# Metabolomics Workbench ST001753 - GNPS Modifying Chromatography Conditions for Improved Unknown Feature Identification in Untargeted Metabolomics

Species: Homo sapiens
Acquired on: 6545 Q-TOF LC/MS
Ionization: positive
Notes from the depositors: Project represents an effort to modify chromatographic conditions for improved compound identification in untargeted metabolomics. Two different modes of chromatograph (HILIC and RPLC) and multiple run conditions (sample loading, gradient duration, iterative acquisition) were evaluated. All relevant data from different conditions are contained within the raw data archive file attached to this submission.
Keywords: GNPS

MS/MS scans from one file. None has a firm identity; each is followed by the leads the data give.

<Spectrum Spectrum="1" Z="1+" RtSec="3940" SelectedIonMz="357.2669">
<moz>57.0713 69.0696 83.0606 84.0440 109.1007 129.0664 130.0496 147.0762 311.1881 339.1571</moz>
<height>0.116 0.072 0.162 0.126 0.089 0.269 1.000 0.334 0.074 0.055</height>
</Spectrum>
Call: Fragments with one fitting formula: 147.0762 C5H11N2O3+, 130.0496 C5H8NO3+, 109.1007 C8H13+, 84.0440 C4H6NO+, 83.0606 C4H7N2+, 69.0696 C5H9+. No confident formula. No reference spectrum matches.

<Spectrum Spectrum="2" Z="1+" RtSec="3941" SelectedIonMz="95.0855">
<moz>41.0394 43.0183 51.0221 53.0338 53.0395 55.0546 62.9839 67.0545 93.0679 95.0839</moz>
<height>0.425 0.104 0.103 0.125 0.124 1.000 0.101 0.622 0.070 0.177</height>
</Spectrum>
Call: Ion formula probably C7H11+. This spectrum alone may not be enough to confirm it. Confidence 0.84.
Peak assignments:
- 41.0394 = C3H5+ (C4H6 lost)
- 51.0221 = C4H3+ (C3H8 lost)
- 55.0546 = C4H7+ (C3H4 lost)
- 67.0545 = C5H7+ (C2H4 lost)

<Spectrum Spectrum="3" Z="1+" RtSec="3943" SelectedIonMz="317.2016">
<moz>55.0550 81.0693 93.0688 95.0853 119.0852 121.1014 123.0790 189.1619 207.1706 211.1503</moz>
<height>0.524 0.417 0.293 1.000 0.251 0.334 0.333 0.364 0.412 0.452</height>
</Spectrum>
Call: Fragments with one fitting formula: 121.1014 C9H13+, 119.0852 C9H11+, 95.0853 C7H11+, 81.0693 C6H9+. No confident formula. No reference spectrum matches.

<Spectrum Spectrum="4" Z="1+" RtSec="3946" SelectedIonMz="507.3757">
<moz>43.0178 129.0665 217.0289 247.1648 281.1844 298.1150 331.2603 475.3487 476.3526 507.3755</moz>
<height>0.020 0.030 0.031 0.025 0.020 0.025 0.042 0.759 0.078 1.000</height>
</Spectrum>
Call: Ion formula probably C27H52N2NaO5+. Confidence 0.68.
Possible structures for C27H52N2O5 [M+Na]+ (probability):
- CCCCCCCCCCCCCC=CC(O)C(CO)NC(=O)CCCCCCNC(=O)OC: 11%
- other: 89%
Peak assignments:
- 331.2603 = C20H36NaO2+
- 475.3487 = C26H48N2NaO4+ (CH4O lost)
- 507.3755 = C27H52N2NaO5+ (precursor)

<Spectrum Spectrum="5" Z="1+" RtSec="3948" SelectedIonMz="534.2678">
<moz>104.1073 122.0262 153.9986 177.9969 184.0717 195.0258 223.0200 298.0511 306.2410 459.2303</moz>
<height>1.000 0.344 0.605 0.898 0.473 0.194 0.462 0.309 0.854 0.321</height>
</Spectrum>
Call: Fragments with one fitting formula: 104.1073 C5H14NO+. Commonly read as 104.1073 (choline), though other structures fit. No confident formula. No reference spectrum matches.

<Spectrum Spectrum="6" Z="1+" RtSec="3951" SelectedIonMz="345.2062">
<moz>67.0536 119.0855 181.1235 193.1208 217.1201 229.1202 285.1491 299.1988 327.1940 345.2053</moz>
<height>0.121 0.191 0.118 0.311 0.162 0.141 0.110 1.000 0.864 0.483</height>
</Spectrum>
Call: [M+H]+ of C21H28O4; best candidate, uncertain: 11-Nor-9-carboxy-.DELTA.9-THC, CCCCCc1cc(O)c2c(c1)OC(C)(C)C1CCC(C(=O)O)=CC21. Confidence 0.60.
Possible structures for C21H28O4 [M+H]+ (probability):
- 11-Nor-9-carboxy-.DELTA.9-THC, CCCCCc1cc(O)c2c(c1)OC(C)(C)C1CCC(C(=O)O)=CC21: 60%
- C=C(C)C1CCC(C(=O)O)=CC1c1c(O)cc(CCCCC)cc1O: 14%
- other: 26%
Peak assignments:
- 67.0536 = C5H7+
- 119.0855 = C9H11+
- 299.1988 = C20H27O2+ (CH2O2 lost)
- 327.1940 = C21H27O3+ (H2O lost)
- 345.2053 = C21H29O4+ (precursor)

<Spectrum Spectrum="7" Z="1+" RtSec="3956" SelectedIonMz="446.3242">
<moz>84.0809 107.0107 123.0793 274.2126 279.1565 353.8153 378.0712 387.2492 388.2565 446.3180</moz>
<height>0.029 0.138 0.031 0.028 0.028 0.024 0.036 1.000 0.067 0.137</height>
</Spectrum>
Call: A weak lead: CAR 18:2, C25H45NO4, [M+Na]+. Confidence 0.58.
Peak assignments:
- 107.0107 = C4H4NaO2+
- 387.2492 = C22H36NaO4+ (C3H9N lost)
- 446.3180 = C25H45NNaO4+ (precursor)

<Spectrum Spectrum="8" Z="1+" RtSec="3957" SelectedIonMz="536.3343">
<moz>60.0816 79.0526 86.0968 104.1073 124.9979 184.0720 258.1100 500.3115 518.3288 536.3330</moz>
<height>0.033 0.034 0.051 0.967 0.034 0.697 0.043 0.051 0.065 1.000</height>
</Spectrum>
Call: A weak lead: LPC 18:2;O, C26H50NO8P, [M+H]+. Confidence 0.91.
Peak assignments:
- 86.0968 = C5H12N+
- 104.1073 = C5H14NO+
- 184.0720 = C5H15NO4P+
- 258.1100 = C8H21NO6P+
- 500.3115 = C26H47NO6P+ (2 H2O lost)
- 536.3330 = C26H51NO8P+ (precursor)

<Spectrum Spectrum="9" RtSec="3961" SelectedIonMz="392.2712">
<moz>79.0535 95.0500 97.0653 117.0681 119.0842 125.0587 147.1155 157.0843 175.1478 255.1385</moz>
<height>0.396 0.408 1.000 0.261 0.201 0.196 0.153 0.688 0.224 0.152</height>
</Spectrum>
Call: Fragments with one fitting formula: 79.0535 C6H7+. No confident formula. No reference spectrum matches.

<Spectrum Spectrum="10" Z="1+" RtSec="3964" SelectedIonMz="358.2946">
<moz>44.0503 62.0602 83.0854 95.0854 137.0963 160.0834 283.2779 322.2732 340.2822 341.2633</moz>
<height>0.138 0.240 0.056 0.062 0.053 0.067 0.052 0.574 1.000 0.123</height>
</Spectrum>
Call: The ion is C20H40NO4+.

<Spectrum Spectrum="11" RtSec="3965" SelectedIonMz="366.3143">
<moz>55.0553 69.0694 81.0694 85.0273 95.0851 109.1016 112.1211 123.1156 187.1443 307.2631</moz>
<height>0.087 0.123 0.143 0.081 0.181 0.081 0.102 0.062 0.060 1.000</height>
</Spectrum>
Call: Fragments with one fitting formula: 109.1016 C8H13+, 95.0851 C7H11+, 81.0694 C6H9+, 69.0694 C5H9+. No confident formula. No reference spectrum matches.

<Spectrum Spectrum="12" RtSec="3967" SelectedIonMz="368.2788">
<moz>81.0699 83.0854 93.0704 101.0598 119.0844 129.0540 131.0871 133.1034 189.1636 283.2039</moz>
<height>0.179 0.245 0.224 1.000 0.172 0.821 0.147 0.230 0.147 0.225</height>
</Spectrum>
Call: Likely formula C21H34O4 ([M+NH4]+, ion C21H38NO4+). Confidence 0.84.
Peak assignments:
- 81.0699 = C6H9+
- 83.0854 = C6H11+
- 93.0704 = C7H9+
- 101.0598 = C5H9O2+
- 119.0844 = C9H11+
- 129.0540 = C6H9O3+
- 189.1636 = C14H21+
- 283.2039 = C20H27O+ (CH11NO3 lost)

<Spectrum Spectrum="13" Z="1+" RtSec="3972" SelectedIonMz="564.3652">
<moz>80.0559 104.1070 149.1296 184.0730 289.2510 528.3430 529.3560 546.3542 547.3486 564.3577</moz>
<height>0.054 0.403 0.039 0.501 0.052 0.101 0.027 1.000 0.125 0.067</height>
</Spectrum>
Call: Probably PC 20:1, C28H54NO8P, as [M+H]+. Confidence 0.86.
Peak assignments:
- 104.1070 = C5H14NO+
- 184.0730 = C5H15NO4P+
- 289.2510 = C20H33O+
- 528.3430 = C28H51NO6P+ (2 H2O lost)
- 546.3542 = C28H53NO7P+ (H2O lost)

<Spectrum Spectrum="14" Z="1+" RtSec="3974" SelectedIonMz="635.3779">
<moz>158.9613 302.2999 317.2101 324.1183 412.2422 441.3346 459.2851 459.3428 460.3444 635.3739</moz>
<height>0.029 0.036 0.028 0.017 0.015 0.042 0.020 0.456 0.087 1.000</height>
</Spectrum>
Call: Likely formula C33H56O10 ([M+Na]+, ion C33H56NaO10+). Likely class: Steroids and steroid derivatives. Confidence 0.88.
Possible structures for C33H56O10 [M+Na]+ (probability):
- cholestane-3,7,12,25-tetrol-3-glucuronide, CC(CCCC(C)(C)O)C1CCC2C3C(O)CC4CC(OC5OC(C(=O)O)C(O)C(O)C5O)CCC4(C)C3CC(O)C12C: 17%
- CC(C)CC(CC(C)C1CCC2C3C(O)CC4CC(O)CCC4(C)C3CC(O)C12C)OC1OC(C(=O)O)C(O)C(O)C1O: 3%
- other: 80%
Peak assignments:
- 317.2101 = C20H29O3+
- 459.3428 = C27H48NaO4+
- 635.3739 = C33H56NaO10+ (precursor)

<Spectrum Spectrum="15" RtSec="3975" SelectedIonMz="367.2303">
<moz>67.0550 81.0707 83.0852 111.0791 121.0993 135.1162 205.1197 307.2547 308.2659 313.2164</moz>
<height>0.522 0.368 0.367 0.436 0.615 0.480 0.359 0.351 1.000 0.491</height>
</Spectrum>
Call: Fragments with one fitting formula: 135.1162 C10H15+, 83.0852 C6H11+. No confident formula. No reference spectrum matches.

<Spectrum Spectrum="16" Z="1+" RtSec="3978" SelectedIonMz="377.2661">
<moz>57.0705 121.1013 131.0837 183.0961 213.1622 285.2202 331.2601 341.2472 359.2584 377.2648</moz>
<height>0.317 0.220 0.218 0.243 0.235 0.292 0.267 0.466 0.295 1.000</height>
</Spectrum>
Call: Precursor loses CH2O2 to 331.2601. Fragments with one fitting formula: 121.1013 C9H13+. No confident formula. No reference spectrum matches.

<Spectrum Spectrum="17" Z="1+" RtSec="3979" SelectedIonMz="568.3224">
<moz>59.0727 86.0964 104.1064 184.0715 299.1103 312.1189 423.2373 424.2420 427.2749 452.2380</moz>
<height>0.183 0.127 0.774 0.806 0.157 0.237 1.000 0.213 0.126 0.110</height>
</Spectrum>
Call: Fragments with one fitting formula: 104.1064 C5H14NO+, 86.0964 C5H12N+. Commonly read as 104.1064 (choline), though other structures fit. No confident formula. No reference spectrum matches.

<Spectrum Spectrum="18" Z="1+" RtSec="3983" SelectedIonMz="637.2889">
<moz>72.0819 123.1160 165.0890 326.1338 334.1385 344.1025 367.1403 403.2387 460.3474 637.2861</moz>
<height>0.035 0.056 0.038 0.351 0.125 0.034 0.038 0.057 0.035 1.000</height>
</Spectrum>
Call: Fragments with one fitting formula: 123.1160 C9H15+. No confident formula. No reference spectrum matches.

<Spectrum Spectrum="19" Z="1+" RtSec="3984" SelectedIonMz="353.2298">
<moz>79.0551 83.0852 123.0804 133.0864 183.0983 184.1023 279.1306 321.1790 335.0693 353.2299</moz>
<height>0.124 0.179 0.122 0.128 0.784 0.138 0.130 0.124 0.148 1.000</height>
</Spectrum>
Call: Fragments with one fitting formula: 123.0804 C8H11O+, 83.0852 C6H11+. No confident formula. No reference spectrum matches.

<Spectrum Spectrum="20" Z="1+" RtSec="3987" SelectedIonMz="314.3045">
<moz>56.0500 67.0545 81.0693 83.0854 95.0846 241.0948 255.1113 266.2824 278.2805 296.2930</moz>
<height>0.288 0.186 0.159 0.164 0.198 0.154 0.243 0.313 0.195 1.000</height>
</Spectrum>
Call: The ion is C19H40NO2+. A better scan would help confirm this. Confidence 0.96.
Peak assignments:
- 56.0500 = C3H6N+
- 67.0545 = C5H7+
- 81.0693 = C6H9+
- 83.0854 = C6H11+
- 95.0846 = C7H11+
- 296.2930 = C19H38NO+ (H2O lost)

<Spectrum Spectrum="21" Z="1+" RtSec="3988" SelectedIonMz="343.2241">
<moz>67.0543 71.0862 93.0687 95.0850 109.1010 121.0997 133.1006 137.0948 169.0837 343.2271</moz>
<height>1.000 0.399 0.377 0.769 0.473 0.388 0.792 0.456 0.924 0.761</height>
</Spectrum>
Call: Fragments with one fitting formula: 133.1006 C10H13+, 109.1010 C8H13+, 95.0850 C7H11+, 67.0543 C5H7+. Formula candidates: C20H32NaO3+, score 0.18. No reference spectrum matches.

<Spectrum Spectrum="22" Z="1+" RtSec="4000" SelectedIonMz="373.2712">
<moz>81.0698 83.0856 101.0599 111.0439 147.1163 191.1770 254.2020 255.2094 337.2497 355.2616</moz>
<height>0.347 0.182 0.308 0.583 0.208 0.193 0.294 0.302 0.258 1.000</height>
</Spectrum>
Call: Precursor loses H2O to 355.2616, 2 H2O to 337.2497. Fragments with one fitting formula: 147.1163 C11H15+, 111.0439 C6H7O2+, 101.0599 C5H9O2+, 83.0856 C6H11+, 81.0698 C6H9+. No confident formula. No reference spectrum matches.

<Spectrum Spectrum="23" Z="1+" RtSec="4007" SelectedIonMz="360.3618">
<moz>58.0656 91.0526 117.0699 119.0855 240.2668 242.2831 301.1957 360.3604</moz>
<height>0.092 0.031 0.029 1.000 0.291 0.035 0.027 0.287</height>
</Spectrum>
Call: [M]+ of C25H46N; a weak lead is (4-ethylphenyl)methyl-dimethyl-tetradecylazanium, CCCCCCCCCCCCCC[N+](C)(C)Cc1ccc(CC)cc1 or something close to it. Likely class: Benzene and substituted derivatives. Confidence 0.61.
Possible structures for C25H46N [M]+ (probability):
- (4-ethylphenyl)methyl-dimethyl-tetradecylazanium, CCCCCCCCCCCCCC[N+](C)(C)Cc1ccc(CC)cc1: 61%
- other: 39%
Peak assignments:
- 58.0656 = C3H8N+
- 119.0855 = C9H11+
- 360.3604 = C25H46N+ (precursor)

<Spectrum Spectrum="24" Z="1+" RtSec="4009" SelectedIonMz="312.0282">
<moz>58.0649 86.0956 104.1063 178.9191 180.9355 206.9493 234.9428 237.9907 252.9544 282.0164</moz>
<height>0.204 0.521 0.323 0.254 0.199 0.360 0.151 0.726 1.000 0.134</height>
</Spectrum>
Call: Precursor loses CH2O to 282.0164, C3H9N to 252.9544. Fragments with one fitting formula: 104.1063 C5H14NO+, 86.0956 C5H12N+, 58.0649 C3H8N+. Commonly read as 104.1063 (choline), 86.0956 (leucine or isoleucine immonium), though other structures fit. No confident formula. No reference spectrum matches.

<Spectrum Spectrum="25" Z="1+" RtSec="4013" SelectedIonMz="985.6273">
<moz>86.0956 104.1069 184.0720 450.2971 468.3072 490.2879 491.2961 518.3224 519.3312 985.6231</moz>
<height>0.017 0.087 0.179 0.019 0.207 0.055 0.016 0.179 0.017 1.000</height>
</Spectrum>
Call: Fragments with one fitting formula: 104.1069 C5H14NO+, 86.0956 C5H12N+. Commonly read as 104.1069 (choline), though other structures fit. No confident formula. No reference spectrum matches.

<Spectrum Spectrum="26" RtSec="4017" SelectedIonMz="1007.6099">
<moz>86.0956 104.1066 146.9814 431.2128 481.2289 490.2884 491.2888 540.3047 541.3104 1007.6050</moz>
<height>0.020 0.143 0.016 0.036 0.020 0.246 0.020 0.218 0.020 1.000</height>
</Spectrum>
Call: Fragments with one fitting formula: 104.1066 C5H14NO+, 86.0956 C5H12N+. Commonly read as 104.1066 (choline), though other structures fit. No confident formula. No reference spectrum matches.

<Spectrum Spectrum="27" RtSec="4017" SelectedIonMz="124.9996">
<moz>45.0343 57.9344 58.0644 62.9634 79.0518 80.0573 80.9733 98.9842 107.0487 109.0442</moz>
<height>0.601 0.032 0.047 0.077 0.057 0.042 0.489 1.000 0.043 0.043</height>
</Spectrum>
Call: Ion formula probably C2H6O4P+. This spectrum alone may not be enough to confirm it. Confidence 0.83.
Possible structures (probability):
- O=P1(O)OCCO1 as [M+H]+: 28%
- 2-Hydroxyethyl phosphate, O=P(O)(O)OCCO as [M+H-H2O]+: 6%
- other: 66%
Peak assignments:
- 45.0343 = C2H5O+ (HPO3 lost)
- 80.9733 = H2O3P+ (C2H4O lost)
- 98.9842 = H4O4P+ (C2H2 lost)

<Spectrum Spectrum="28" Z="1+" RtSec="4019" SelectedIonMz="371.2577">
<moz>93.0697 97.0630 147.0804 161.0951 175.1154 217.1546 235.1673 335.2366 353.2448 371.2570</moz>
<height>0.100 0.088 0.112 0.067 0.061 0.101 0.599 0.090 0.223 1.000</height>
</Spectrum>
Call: The ion is C24H35O3+.

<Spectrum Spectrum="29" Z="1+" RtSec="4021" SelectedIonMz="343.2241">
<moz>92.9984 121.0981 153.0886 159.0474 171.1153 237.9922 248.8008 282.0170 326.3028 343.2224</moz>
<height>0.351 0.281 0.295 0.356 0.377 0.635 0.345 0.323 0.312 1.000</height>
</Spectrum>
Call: No confident formula. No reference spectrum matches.

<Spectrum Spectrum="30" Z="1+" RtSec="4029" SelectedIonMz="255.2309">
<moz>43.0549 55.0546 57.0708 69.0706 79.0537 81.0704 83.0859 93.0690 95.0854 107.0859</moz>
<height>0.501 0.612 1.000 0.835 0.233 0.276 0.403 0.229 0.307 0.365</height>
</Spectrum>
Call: The ion is C16H31O2+. Likely class: Fatty Acyls. Confidence 1.00.
Peak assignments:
- 43.0549 = C3H7+
- 55.0546 = C4H7+
- 69.0706 = C5H9+
- 79.0537 = C6H7+
- 81.0704 = C6H9+
- 83.0859 = C6H11+
- 93.0690 = C7H9+
- 95.0854 = C7H11+
- 107.0859 = C8H11+

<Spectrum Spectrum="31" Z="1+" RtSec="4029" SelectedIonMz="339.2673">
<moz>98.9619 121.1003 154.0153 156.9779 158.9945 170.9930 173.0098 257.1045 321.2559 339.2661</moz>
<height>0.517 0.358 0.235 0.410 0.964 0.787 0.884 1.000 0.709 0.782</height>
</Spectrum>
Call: Ion formula probably C24H35O+. This spectrum alone may not be enough to confirm it. Some main peaks are unassigned, so the spectrum may be mixed.

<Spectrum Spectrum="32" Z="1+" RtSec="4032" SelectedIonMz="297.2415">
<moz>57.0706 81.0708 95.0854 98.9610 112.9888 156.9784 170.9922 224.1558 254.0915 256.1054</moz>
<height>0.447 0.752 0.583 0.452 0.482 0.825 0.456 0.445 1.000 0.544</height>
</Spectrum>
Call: Ion formula probably C18H33O3+. Some main peaks are unassigned, so the spectrum may be mixed.

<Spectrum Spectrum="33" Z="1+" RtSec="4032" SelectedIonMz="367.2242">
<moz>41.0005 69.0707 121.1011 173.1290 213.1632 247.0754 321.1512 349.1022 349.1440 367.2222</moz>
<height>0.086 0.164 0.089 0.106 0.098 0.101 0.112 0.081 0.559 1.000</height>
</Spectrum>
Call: Fragments with one fitting formula: 121.1011 C9H13+. No confident formula. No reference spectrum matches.

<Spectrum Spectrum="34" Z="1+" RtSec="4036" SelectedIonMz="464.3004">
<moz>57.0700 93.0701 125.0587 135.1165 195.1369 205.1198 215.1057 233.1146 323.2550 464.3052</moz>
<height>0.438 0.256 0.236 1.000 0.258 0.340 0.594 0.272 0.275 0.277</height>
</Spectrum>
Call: Ion formula probably C26H42NO6+. Confidence 0.83.
Peak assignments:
- 57.0700 = C4H9+
- 93.0701 = C7H9+
- 125.0587 = C7H9O2+
- 135.1165 = C10H15+
- 195.1369 = C12H19O2+
- 215.1057 = C14H15O2+
